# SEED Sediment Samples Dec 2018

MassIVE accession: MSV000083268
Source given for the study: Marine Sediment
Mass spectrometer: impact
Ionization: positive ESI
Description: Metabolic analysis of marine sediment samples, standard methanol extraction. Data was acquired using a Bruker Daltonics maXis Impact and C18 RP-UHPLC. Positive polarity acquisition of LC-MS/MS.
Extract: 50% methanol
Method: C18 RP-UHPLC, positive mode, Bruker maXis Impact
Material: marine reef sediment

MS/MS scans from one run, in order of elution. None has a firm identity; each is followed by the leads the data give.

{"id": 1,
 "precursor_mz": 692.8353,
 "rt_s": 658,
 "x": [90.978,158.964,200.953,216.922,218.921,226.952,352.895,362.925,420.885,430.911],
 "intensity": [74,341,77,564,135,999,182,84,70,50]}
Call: Likely inorganic or metal-containing ion. (p = 0.80)

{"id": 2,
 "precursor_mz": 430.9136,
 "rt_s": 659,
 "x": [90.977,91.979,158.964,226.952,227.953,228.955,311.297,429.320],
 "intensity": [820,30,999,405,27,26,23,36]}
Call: Likely salt cluster ion: C6H6O12Na7+. (p = 0.84)

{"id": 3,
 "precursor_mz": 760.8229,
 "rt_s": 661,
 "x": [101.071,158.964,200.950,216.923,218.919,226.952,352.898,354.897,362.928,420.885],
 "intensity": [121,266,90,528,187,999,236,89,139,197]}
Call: Likely salt cluster ion: C10H10O20ClNa12+. (p = 0.61)

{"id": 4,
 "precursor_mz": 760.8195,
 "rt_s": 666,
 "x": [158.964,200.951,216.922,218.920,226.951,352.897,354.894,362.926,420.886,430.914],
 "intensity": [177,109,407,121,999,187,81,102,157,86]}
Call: Likely salt cluster ion: C10H10O20ClNa12+. This scan alone may not settle the call. (p = 0.67)

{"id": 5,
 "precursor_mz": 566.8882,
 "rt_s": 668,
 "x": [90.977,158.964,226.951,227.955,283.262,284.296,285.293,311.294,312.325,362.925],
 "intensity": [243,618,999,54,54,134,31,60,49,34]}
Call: Likely inorganic or metal-containing ion. (p = 0.80)

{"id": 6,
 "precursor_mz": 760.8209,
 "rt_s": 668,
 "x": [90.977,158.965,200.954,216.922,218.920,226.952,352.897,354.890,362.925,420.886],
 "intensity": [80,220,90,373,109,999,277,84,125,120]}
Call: Likely salt cluster ion: C10H10O20ClNa12+. (p = 0.61)

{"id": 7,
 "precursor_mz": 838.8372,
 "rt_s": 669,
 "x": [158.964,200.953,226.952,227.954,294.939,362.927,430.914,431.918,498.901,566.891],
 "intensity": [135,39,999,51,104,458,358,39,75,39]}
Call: Likely salt cluster ion: C12H8O20F6Na11+. (p = 0.89)

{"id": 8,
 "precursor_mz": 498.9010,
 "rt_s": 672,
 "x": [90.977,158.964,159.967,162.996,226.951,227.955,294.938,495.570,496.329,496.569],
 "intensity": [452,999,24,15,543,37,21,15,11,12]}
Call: Likely salt cluster ion: C7H3O10F6Na6+. (p = 0.96)
